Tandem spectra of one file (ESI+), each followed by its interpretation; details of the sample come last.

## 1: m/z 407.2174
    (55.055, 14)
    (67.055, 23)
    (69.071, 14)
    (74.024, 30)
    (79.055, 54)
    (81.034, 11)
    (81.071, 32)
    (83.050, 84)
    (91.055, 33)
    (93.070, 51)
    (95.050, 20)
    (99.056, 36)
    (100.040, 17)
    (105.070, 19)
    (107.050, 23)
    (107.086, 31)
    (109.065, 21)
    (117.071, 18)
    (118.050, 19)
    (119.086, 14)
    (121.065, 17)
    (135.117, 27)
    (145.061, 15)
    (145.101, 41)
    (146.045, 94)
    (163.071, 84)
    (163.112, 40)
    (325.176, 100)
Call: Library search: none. Formula: undetermined. Small ions: 163.112 C11H15O+, 146.045 C5H8NO4+, 145.101 C11H13+, 145.061 C5H9N2O3+, 135.117 C10H15+, 121.065 C8H9O+, 119.086 C9H11+, 118.050 C4H8NO3+, 109.065 C7H9O+, 107.086 C8H11+, 107.050 C7H7O+, 105.070 C8H9+, 100.040 C4H6NO2+, 99.056 C4H7N2O+, 95.050 C6H7O+, 93.070 C7H9+. Energy setting: 27.5.

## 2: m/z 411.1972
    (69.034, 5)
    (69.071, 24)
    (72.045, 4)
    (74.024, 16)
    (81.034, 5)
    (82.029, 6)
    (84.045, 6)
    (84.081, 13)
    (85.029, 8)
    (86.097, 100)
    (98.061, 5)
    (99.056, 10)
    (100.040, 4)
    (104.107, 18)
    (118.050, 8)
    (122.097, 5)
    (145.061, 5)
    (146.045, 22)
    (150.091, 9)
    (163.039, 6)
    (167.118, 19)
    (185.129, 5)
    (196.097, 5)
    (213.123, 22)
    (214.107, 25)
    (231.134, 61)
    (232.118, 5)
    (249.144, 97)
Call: Ion C16H31N2O10+, likely [M+H]+ of C16H30N2O10; structure open. Energy setting: 27.5.
Peak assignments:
  249.144 C10H21N2O5+ loss of C6H10O5
  232.118 C10H18NO5+ loss of C6H13NO5
  231.134 C10H19N2O4+ loss of C6H12O6
  214.107 C10H16NO4+ loss of C6H15NO6
  213.123 C10H17N2O3+ loss of C6H14O7
  196.097 C10H14NO3+
  185.129 C9H17N2O2+
  167.118 C9H15N2O+
  163.039 C9H7O3+
  150.091 C9H12NO+
  146.045 C5H8NO4+
  145.061 C5H9N2O3+
  122.097 C8H12N+
  118.050 C4H8NO3+
  104.107 C5H14NO+
  100.040 C4H6NO2+
  99.056 C4H7N2O+
  98.061 C5H8NO+
  86.097 C5H12N+
  85.029 C4H5O2+
  84.081 C5H10N+
  84.045 C4H6NO+
  82.029 C4H4NO+
  81.034 C5H5O+
  74.024 C2H4NO2+
  72.045 C3H6NO+
  69.071 C5H9+
  69.034 C4H5O+
Chance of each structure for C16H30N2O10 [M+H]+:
  OCC1OC(N2CCN(C3OC(CO)C(O)C(O)C3O)CC2)C(O)C(O)C1O: 11%
  NCCN(CCOCCC(=O)OC1OC(CO)C(O)C(O)C1O)CCC(=O)O (in silico): 4%
  NCCCC(NC(=O)C(O)CCCOC1OC(CO)C(O)C(O)C1O)C(=O)O (in silico): 3%
  not listed: 82%

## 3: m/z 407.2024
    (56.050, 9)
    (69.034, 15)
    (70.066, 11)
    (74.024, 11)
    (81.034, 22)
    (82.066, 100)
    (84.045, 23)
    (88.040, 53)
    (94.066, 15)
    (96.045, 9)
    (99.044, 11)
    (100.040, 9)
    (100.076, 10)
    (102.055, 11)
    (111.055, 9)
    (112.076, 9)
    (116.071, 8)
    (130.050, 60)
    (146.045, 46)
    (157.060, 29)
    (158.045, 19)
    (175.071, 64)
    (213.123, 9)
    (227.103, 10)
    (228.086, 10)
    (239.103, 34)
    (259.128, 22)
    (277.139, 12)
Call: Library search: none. Formula: undetermined. Small ions: 158.045 C6H8NO4+, 157.060 C6H9N2O3+, 146.045 C5H8NO4+, 130.050 C5H8NO3+, 116.071 C5H10NO2+, 112.076 C6H10NO+, 111.055 C5H7N2O+, 102.055 C4H8NO2+, 100.076 C5H10NO+, 100.040 C4H6NO2+, 99.044 C5H7O2+, 96.045 C5H6NO+, 74.024 C2H4NO2+. Energy setting: 27.5.

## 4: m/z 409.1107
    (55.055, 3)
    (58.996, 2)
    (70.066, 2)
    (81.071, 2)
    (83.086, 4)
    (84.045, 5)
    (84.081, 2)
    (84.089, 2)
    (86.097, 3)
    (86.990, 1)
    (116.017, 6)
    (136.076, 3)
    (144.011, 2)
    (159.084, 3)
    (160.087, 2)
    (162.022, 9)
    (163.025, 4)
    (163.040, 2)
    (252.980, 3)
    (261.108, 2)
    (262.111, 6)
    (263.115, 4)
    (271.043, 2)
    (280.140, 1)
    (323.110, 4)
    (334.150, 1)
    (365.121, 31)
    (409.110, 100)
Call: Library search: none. Formula: undetermined. Mass differences fit CO2 to 365.121, C3H2O3 to 323.110. Small ions: 160.087 C9H10N3+, 136.076 C8H10NO+, 86.097 C5H12N+, 84.081 C5H10N+. Energy setting: 27.5.

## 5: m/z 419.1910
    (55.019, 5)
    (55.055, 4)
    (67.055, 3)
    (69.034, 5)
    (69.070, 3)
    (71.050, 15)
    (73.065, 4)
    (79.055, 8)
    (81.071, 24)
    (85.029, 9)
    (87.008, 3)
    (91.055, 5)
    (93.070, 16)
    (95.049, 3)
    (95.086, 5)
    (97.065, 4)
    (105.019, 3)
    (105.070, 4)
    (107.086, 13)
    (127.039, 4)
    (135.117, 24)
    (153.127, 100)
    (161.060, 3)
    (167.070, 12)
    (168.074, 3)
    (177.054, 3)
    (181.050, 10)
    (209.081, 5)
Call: Ion C19H31O10+, likely [M+H]+ of C19H30O10; structure open. Energy setting: 27.5.
Peak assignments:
  209.081 C11H13O4+
  181.050 C9H9O4+
  167.070 C9H11O3+
  153.127 C10H17O+
  135.117 C10H15+
  127.039 C6H7O3+
  107.086 C8H11+
  95.086 C7H11+
  93.070 C7H9+
  91.055 C7H7+
  85.029 C4H5O2+
  81.071 C6H9+
  79.055 C6H7+
  73.065 C4H9O+
  71.050 C4H7O+
  69.034 C4H5O+
  55.019 C3H3O+

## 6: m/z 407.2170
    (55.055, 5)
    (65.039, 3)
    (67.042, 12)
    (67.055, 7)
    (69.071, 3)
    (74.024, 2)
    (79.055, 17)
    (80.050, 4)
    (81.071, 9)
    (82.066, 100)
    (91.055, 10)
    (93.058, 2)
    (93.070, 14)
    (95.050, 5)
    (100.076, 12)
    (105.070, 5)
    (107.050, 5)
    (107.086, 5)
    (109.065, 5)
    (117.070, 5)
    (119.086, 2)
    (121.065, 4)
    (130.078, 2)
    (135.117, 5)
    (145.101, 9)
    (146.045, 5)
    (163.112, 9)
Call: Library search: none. Formula: undetermined. Small ions: 163.112 C11H15O+, 145.101 C11H13+, 135.117 C10H15+, 117.070 C9H9+, 109.065 C7H9O+, 107.086 C8H11+, 105.070 C8H9+, 100.076 C5H10NO+, 95.050 C6H7O+, 93.070 C7H9+, 91.055 C7H7+. Energy setting: 27.5.

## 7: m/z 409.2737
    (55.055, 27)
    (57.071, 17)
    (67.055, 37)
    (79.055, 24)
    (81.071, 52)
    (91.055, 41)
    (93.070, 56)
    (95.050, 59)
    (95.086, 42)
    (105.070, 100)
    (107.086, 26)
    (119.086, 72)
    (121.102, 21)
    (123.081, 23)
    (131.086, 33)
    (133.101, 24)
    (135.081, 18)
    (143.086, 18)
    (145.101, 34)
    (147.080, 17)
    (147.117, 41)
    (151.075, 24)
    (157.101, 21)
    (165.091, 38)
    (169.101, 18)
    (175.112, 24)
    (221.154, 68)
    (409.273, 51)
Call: Ion C27H37O3+, likely [M+H]+ of C27H36O3; structure open. Energy setting: 27.5.
Peak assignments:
  409.273 C27H37O3+ precursor
  221.154 C14H21O2+ loss of C13H16O
  175.112 C12H15O+
  169.101 C13H13+
  165.091 C10H13O2+
  157.101 C12H13+
  151.075 C9H11O2+
  147.117 C11H15+
  147.080 C10H11O+
  145.101 C11H13+
  143.086 C11H11+
  135.081 C9H11O+
  133.101 C10H13+
  131.086 C10H11+
  123.081 C8H11O+
  121.102 C9H13+
  119.086 C9H11+
  107.086 C8H11+
  105.070 C8H9+
  95.086 C7H11+
  95.050 C6H7O+
  93.070 C7H9+
  91.055 C7H7+
  81.071 C6H9+
  79.055 C6H7+
  67.055 C5H7+
  57.071 C4H9+
  55.055 C4H7+
Chance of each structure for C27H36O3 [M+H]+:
  Apo-10'-violaxanthal, CC(C=CC=O)=CC=CC=C(C)C=CC=C(C)C=CC12OC1(C)CC(O)CC2(C)C: 23%
  CC(C=CC=O)=CC=CC=C(C)C=CC=C(C)C1C=C2C(C)(C)CC(O)CC2(C)O1 (in silico): 5%
  CC(=O)CCCC(C)(C)C(=O)C=CC(C)=CC=CC(C)=CC=CC=C(C)C=CC=O: 3%
  not listed: 69%

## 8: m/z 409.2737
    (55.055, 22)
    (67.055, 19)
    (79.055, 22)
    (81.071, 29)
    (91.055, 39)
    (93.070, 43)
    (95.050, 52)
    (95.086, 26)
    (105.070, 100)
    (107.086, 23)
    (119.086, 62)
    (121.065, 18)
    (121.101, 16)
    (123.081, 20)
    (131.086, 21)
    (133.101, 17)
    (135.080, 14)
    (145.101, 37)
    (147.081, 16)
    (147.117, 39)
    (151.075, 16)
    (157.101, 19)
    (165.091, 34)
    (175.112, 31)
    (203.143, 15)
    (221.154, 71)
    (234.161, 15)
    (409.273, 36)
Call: Ion C27H37O3+, likely [M+H]+ of C27H36O3; structure open. Energy setting: 27.5.
Peak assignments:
  409.273 C27H37O3+ precursor
  221.154 C14H21O2+ loss of C13H16O
  203.143 C14H19O+
  175.112 C12H15O+
  165.091 C10H13O2+
  157.101 C12H13+
  151.075 C9H11O2+
  147.117 C11H15+
  147.081 C10H11O+
  145.101 C11H13+
  135.080 C9H11O+
  133.101 C10H13+
  131.086 C10H11+
  123.081 C8H11O+
  121.101 C9H13+
  121.065 C8H9O+
  119.086 C9H11+
  107.086 C8H11+
  105.070 C8H9+
  95.086 C7H11+
  95.050 C6H7O+
  93.070 C7H9+
  91.055 C7H7+
  81.071 C6H9+
  79.055 C6H7+
  67.055 C5H7+
  55.055 C4H7+
Chance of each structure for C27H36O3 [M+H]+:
  Apo-10'-violaxanthal, CC(C=CC=O)=CC=CC=C(C)C=CC=C(C)C=CC12OC1(C)CC(O)CC2(C)C: 23%
  CC(C=CC=O)=CC=CC=C(C)C=CC=C(C)C1C=C2C(C)(C)CC(O)CC2(C)O1 (in silico): 5%
  CC(=O)CCCC(C)(C)C(=O)C=CC(C)=CC=CC(C)=CC=CC=C(C)C=CC=O: 3%
  not listed: 69%

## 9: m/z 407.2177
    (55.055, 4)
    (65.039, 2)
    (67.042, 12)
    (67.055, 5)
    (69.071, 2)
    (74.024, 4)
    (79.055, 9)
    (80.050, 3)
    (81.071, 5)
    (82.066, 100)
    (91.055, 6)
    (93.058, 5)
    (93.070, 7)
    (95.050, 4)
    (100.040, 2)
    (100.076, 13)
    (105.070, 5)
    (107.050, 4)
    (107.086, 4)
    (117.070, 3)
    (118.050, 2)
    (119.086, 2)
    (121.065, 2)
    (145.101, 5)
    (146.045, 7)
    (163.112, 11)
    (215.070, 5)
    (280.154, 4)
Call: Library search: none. Formula: undetermined. Small ions: 163.112 C11H15O+, 146.045 C5H8NO4+, 100.076 C5H10NO+, 93.070 C7H9+, 91.055 C7H7+. Energy setting: 27.5.

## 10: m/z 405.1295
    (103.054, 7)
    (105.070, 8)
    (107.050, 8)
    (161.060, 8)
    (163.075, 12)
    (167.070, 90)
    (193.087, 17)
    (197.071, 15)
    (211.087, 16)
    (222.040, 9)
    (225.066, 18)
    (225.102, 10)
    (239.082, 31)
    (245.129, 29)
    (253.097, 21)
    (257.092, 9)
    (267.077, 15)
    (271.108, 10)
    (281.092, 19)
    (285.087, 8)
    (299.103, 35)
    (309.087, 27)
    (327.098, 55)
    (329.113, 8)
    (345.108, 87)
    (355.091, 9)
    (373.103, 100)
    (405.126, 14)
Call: Ion C19H21N2O8+, likely [M+H]+ of C19H20N2O8; structure open. Energy setting: 27.5.
Peak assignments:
  405.126 C19H21N2O8+ precursor
  373.103 C18H17N2O7+ loss of CH4O
  345.108 C17H17N2O6+ loss of C2H4O2
  329.113 C17H17N2O5+ loss of C2H4O3
  327.098 C17H15N2O5+ loss of C2H6O3
  309.087 C17H13N2O4+ loss of C2H8O4
  299.103 C16H15N2O4+ loss of C3H6O4
  285.087 C15H13N2O4+ loss of C4H8O4
  281.092 C16H13N2O3+ loss of C3H8O5
  271.108 C15H15N2O3+ loss of C4H6O5
  267.077 C15H11N2O3+ loss of C4H10O5
  257.092 C14H13N2O3+ loss of C5H8O5
  253.097 C15H13N2O2+ loss of C4H8O6
  245.129 C14H17N2O2+ loss of C5H4O6
  239.082 C14H11N2O2+ loss of C5H10O6
  225.102 C14H13N2O+ loss of C5H8O7
  225.066 C13H9N2O2+ loss of C6H12O6
  222.040 C10H8NO5+ loss of C9H13NO3
  211.087 C13H11N2O+ loss of C6H10O7
  197.071 C12H9N2O+
  193.087 C11H13O3+
  167.070 C9H11O3+
  163.075 C10H11O2+
  161.060 C10H9O2+
  107.050 C7H7O+
  105.070 C8H9+
  103.054 C8H7+

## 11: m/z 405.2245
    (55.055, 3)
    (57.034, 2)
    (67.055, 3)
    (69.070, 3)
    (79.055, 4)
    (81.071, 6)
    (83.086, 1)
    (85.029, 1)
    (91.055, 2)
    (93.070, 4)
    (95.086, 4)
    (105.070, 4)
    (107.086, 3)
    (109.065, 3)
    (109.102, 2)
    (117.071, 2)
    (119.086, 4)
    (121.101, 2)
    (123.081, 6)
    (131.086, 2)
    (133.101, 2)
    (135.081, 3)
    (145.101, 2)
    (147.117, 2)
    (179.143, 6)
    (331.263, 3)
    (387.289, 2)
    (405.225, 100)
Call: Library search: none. Formula: undetermined. Small ions: 147.117 C11H15+, 145.101 C11H13+, 135.081 C9H11O+, 133.101 C10H13+, 131.086 C10H11+, 123.081 C8H11O+, 121.101 C9H13+, 119.086 C9H11+, 109.102 C8H13+, 109.065 C7H9O+, 107.086 C8H11+, 105.070 C8H9+, 93.070 C7H9+, 91.055 C7H7+, 85.029 C4H5O2+. Commonly read as 91.055 (benzyl or tropylium), though other structures fit. Energy setting: 27.5.

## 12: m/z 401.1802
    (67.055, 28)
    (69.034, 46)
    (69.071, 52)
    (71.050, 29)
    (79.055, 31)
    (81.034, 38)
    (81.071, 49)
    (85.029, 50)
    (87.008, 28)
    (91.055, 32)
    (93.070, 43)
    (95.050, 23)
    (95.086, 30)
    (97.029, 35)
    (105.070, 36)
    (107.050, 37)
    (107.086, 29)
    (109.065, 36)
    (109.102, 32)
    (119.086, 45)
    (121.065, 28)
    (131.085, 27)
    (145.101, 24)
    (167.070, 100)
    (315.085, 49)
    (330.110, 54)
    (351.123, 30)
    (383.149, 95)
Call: Tentative composition C19H29O9+. Energy setting: 27.5.
Peak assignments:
  167.070 C9H11O3+
  145.101 C11H13+
  131.085 C10H11+
  121.065 C8H9O+
  119.086 C9H11+
  109.102 C8H13+
  109.065 C7H9O+
  107.086 C8H11+
  107.050 C7H7O+
  105.070 C8H9+
  97.029 C5H5O2+
  95.086 C7H11+
  95.050 C6H7O+
  93.070 C7H9+
  91.055 C7H7+
  87.008 C3H3O3+
  85.029 C4H5O2+
  81.071 C6H9+
  81.034 C5H5O+
  79.055 C6H7+
  71.050 C4H7O+
  69.071 C5H9+
  69.034 C4H5O+
  67.055 C5H7+

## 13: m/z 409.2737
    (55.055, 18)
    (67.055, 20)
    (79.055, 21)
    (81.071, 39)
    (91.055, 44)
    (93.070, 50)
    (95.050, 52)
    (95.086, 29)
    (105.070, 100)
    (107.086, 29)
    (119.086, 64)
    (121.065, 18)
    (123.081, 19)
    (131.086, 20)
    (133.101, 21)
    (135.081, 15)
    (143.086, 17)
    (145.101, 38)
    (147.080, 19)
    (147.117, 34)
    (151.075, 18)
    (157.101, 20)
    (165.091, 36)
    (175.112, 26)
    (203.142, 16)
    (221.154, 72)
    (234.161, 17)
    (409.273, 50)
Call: Ion C27H37O3+, likely [M+H]+ of C27H36O3; structure open. Energy setting: 27.5.
Peak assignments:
  409.273 C27H37O3+ precursor
  234.161 C15H22O2+•
  221.154 C14H21O2+ loss of C13H16O
  203.142 C14H19O+
  175.112 C12H15O+
  165.091 C10H13O2+
  157.101 C12H13+
  151.075 C9H11O2+
  147.117 C11H15+
  147.080 C10H11O+
  145.101 C11H13+
  143.086 C11H11+
  135.081 C9H11O+
  133.101 C10H13+
  131.086 C10H11+
  123.081 C8H11O+
  121.065 C8H9O+
  119.086 C9H11+
  107.086 C8H11+
  105.070 C8H9+
  95.086 C7H11+
  95.050 C6H7O+
  93.070 C7H9+
  91.055 C7H7+
  81.071 C6H9+
  79.055 C6H7+
  67.055 C5H7+
  55.055 C4H7+
Chance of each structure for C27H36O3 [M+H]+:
  Apo-10'-violaxanthal, CC(C=CC=O)=CC=CC=C(C)C=CC=C(C)C=CC12OC1(C)CC(O)CC2(C)C: 23%
  CC(C=CC=O)=CC=CC=C(C)C=CC=C(C)C1C=C2C(C)(C)CC(O)CC2(C)O1 (in silico): 5%
  CC(=O)CCCC(C)(C)C(=O)C=CC(C)=CC=CC(C)=CC=CC=C(C)C=CC=O: 3%
  not listed: 69%

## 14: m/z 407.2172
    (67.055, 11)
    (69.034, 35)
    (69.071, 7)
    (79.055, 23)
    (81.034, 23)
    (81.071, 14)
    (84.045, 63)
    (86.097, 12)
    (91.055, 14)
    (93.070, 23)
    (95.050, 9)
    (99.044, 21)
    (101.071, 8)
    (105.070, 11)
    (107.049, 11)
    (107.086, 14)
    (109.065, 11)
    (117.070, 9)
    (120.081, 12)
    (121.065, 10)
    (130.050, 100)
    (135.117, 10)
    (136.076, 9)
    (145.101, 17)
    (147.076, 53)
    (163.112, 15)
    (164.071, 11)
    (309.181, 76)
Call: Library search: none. Formula: undetermined. Small ions: 163.112 C11H15O+, 147.076 C5H11N2O3+, 145.101 C11H13+, 136.076 C8H10NO+, 135.117 C10H15+, 130.050 C5H8NO3+, 121.065 C8H9O+, 120.081 C8H10N+, 117.070 C9H9+, 109.065 C7H9O+, 107.086 C8H11+, 107.049 C7H7O+, 105.070 C8H9+, 101.071 C4H9N2O+, 99.044 C5H7O2+, 95.050 C6H7O+, 93.070 C7H9+, 91.055 C7H7+, 86.097 C5H12N+. Energy setting: 27.5.

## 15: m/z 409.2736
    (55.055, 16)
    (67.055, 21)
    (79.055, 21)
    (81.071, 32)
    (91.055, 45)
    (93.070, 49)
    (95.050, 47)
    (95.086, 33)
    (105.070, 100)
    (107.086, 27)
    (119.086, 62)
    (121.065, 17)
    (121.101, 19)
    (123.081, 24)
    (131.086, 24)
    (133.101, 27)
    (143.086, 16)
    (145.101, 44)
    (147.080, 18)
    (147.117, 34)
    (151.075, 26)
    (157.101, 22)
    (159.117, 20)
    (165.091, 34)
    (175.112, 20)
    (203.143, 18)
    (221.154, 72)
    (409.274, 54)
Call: Ion C27H37O3+, likely [M+H]+ of C27H36O3; structure open. Energy setting: 27.5.
Peak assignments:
  409.274 C27H37O3+ precursor
  221.154 C14H21O2+ loss of C13H16O
  203.143 C14H19O+
  175.112 C12H15O+
  165.091 C10H13O2+
  159.117 C12H15+
  157.101 C12H13+
  151.075 C9H11O2+
  147.117 C11H15+
  147.080 C10H11O+
  145.101 C11H13+
  143.086 C11H11+
  133.101 C10H13+
  131.086 C10H11+
  123.081 C8H11O+
  121.101 C9H13+
  121.065 C8H9O+
  119.086 C9H11+
  107.086 C8H11+
  105.070 C8H9+
  95.086 C7H11+
  95.050 C6H7O+
  93.070 C7H9+
  91.055 C7H7+
  81.071 C6H9+
  79.055 C6H7+
  67.055 C5H7+
  55.055 C4H7+
Chance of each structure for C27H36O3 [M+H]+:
  Apo-10'-violaxanthal, CC(C=CC=O)=CC=CC=C(C)C=CC=C(C)C=CC12OC1(C)CC(O)CC2(C)C: 23%
  CC(C=CC=O)=CC=CC=C(C)C=CC=C(C)C1C=C2C(C)(C)CC(O)CC2(C)O1 (in silico): 5%
  CC(=O)CCCC(C)(C)C(=O)C=CC(C)=CC=CC(C)=CC=CC=C(C)C=CC=O: 3%
  not listed: 69%

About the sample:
Species named by the depositors: Hemerocallis fulva
Acquired on: Q Exactive
Project: Reference metabolome of Hemerocallis fulva, several tissues, redundant spectra removed
